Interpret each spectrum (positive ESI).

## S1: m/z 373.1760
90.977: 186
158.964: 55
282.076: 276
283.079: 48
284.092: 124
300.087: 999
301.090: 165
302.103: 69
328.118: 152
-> Mass differences fit C2H7N to 328.118. Candidate ion formulas, none certain: C20H25N2O5+ 0.34. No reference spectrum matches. Retention time: 3.9 min.

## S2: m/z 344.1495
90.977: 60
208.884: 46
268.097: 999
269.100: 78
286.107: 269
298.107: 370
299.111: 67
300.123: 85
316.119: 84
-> C19H22NO5+; most likely C19H21NO5 as [M+H]+. No structure assigned. Confidence 0.85. Retention time: 4.3 min.
Peak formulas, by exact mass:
- m/z 268.097 C16H14NO3+ (loss of C3H8O2)
- m/z 286.107 C16H16NO4+ (loss of C3H6O)
- m/z 298.107 C17H16NO4+ (loss of C2H6O)
- m/z 300.123 C17H18NO4+ (loss of C2H4O)
- m/z 316.119 C17H18NO5+ (loss of C2H4)

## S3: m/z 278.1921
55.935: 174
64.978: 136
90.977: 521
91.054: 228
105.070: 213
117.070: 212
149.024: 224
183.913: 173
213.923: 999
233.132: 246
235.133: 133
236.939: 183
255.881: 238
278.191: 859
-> Ion formula C20H24N+; adduct and structure open. Some main peaks are unassigned, so the spectrum may be mixed. Retention time: 4.7 min.

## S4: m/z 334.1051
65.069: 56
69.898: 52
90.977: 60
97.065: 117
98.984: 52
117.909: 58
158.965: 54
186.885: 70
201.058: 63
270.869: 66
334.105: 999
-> Ion formula C18H17NNaO4+; adduct and structure open. This ion alone may not settle the call. Retention time: 4.7 min.

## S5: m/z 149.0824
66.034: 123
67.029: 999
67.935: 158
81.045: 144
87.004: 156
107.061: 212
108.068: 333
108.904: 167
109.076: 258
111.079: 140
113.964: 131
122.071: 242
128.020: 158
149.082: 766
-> C7H9N4+; most likely C7H8N4 as [M+H]+. No structure assigned. Confidence 0.89. Retention time: 6.7 min.
Chance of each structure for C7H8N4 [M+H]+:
- 0.21 (2,6-dimethylpyrimidin-4-yl)cyanamide, Cc1cc(NC#N)nc(C)n1
- 0.21 (4,6-Dimethylpyrimidin-2-yl)cyanamide, Cc1cc(C)nc(NC#N)n1
- 0.06 5,7-dimethyl-[1,2,4]triazolo[1,5-a]pyrimidine, Cc1cc(C)n2ncnc2n1
- 0.52 other
Peak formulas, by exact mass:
- m/z 66.034 C4H4N+ (loss of C3H5N3)
- m/z 67.029 C3H3N2+ (loss of C4H6N2)
- m/z 81.045 C4H5N2+ (loss of C3H4N2)
- m/z 107.061 C6H7N2+ (loss of CH2N2)
- m/z 108.068 C6H8N2+•
- m/z 109.076 C6H9N2+ (loss of CN2)
- m/z 122.071 C6H8N3+ (loss of HCN)
- m/z 149.082 C7H9N4+ (precursor)

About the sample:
Mass spectrometer: Q Exactive
Study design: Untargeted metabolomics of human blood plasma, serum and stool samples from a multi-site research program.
Sample: run type: standard
Study: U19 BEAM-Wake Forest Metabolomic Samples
